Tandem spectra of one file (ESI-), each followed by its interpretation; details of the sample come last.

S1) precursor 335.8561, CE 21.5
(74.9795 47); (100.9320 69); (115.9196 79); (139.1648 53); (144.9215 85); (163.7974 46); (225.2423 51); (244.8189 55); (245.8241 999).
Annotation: Reads as inorganic or metal-containing ion. It comes off at 11.1 min.

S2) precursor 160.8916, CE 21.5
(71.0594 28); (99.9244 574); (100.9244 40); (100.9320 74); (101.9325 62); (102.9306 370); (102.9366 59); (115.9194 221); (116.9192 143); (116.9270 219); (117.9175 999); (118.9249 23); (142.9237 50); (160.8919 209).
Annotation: Reads as inorganic or metal-containing ion. The spectrum may be mixed. It comes off at 11.1 min.

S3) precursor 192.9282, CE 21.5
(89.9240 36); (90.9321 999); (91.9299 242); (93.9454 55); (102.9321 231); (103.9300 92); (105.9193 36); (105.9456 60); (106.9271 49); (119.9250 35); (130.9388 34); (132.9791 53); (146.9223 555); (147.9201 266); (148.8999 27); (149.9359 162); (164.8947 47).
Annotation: Reads as inorganic or metal-containing ion. It comes off at 11.1 min.

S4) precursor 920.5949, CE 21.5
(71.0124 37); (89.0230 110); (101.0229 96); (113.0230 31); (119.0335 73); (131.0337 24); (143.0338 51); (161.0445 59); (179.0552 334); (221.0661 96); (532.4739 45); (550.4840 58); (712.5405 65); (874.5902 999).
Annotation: Ion formula probably C47H86NO16-. It comes off at 11.1 min.
Peaks:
- 179.0552 C6H11O6-
- 221.0661 C8H13O7-
- 532.4739 C34H62NO3-
- 550.4840 C34H64NO4-
- 874.5902 C46H84NO14- (CH2O2 lost)

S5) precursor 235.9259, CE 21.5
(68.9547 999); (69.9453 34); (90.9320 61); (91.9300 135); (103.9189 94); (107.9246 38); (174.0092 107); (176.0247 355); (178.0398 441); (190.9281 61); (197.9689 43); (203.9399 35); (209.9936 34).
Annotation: Reads as inorganic or metal-containing ion. A better scan would help confirm this. It comes off at 11.2 min.

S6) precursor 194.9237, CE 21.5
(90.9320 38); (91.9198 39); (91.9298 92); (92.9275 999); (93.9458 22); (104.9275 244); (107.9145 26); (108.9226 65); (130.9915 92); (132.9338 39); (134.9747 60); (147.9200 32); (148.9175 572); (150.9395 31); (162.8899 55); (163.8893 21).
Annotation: Reads as inorganic or metal-containing ion. It comes off at 11.2 min.

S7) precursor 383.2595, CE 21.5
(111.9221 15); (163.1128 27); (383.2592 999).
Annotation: Composition C25H35O3-; not identified further. A better scan would help confirm this. It comes off at 11.2 min.
Peaks:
- 163.1128 C11H15O-
- 383.2592 C25H35O3- (precursor)
Structure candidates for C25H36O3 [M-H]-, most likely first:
- CCOC(c1cc(C)cc(C(C)(C)C)c1O)c1cc(C)cc(C(C)(C)C)c1O 0.10
- not listed 0.90

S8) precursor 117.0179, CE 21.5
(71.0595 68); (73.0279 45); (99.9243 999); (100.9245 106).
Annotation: Reads as inorganic or metal-containing ion. A better scan would help confirm this. The spectrum may be mixed. It comes off at 11.2 min.

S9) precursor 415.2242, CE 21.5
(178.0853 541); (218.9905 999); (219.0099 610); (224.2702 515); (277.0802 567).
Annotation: Ion formula probably C23H31N2O5-. This ion alone may not settle the call. It comes off at 11.2 min.

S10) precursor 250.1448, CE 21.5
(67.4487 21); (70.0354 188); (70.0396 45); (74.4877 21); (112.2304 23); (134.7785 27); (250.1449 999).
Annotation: Reads as inorganic or metal-containing ion. A better scan would help confirm this. It comes off at 11.2 min.

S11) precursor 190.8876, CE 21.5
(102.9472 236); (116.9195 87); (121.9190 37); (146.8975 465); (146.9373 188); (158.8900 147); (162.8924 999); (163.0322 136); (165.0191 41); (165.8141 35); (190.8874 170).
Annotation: Reads as inorganic or metal-containing ion. The spectrum may be mixed. It comes off at 11.2 min.

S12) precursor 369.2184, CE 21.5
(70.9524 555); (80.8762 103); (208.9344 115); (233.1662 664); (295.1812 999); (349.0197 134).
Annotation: Ion formula probably C22H29N2O3-. A better scan would help confirm this. It comes off at 11.2 min.
Peaks:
- 233.1662 C14H21N2O- (C8H8O2 lost)
- 295.1812 C19H23N2O- (C3H6O2 lost)

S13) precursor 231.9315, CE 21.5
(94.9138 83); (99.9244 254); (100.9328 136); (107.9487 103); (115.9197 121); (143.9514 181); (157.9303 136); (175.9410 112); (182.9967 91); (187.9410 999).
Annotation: Reads as inorganic or metal-containing ion. It comes off at 11.3 min.

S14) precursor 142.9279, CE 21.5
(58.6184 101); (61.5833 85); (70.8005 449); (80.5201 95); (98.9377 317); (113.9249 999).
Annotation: Reads as inorganic or metal-containing ion. A better scan would help confirm this. It comes off at 11.3 min.

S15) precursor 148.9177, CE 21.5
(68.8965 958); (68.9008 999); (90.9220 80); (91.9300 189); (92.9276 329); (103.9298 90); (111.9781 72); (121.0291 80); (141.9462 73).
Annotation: Reads as inorganic or metal-containing ion. It comes off at 11.4 min.

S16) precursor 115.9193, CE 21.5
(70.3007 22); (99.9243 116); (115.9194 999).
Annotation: Reads as inorganic or metal-containing ion. A better scan would help confirm this. It comes off at 11.4 min.

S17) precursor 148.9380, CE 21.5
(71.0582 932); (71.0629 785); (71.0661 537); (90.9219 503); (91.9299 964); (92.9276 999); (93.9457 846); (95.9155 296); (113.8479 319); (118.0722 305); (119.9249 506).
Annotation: Reads as inorganic or metal-containing ion. The spectrum may be mixed. It comes off at 11.4 min.

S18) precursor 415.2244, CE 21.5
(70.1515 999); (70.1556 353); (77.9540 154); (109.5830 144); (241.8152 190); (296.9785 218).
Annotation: Ion formula probably C23H31N2O5-. This ion alone may not settle the call. Much of the strong signal is not assigned to this ion. It comes off at 11.4 min.

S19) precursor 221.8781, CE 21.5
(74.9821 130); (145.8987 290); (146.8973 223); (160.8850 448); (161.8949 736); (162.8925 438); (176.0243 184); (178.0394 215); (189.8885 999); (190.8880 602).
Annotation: Reads as inorganic or metal-containing ion. It comes off at 11.4 min.

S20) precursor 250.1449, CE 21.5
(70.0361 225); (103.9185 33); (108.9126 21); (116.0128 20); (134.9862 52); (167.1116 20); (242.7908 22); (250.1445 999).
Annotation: Reads as inorganic or metal-containing ion. A better scan would help confirm this. It comes off at 11.4 min.

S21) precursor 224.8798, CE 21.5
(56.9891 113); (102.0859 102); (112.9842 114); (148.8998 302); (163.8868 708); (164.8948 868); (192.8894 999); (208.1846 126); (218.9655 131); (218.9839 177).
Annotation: Reads as inorganic or metal-containing ion. It comes off at 11.4 min.

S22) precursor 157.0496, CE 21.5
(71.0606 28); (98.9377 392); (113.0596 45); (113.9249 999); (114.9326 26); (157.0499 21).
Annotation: Reads as inorganic or metal-containing ion. The spectrum may be mixed. It comes off at 11.4 min.

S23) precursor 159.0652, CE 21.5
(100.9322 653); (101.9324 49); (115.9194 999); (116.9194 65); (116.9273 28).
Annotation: Reads as inorganic or metal-containing ion. The spectrum may be mixed. It comes off at 11.4 min.

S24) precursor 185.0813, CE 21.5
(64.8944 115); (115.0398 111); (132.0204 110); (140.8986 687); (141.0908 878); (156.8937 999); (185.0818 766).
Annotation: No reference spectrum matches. No confident formula. Neutral losses: CO2 to 141.0908. It comes off at 11.5 min.

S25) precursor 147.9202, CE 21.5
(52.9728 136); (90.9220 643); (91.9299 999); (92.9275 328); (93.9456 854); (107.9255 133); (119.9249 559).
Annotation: Reads as inorganic or metal-containing ion. It comes off at 11.5 min.

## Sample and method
Sample origin: Solanum lycopersicum
Acquired on: Thermo Q Exactive Plus Orbitrap
Preparation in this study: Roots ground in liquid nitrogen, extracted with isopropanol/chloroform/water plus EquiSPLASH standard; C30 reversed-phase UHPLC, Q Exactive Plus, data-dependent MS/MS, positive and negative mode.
Method: C30 reversed phase, negative mode
Strain: Moneymaker
Treatment: control (no waterlogging)
Material: roots
Extract: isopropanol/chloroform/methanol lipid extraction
Dataset: Hypoxia-driven dynamics of tomato root lipidome
Accession: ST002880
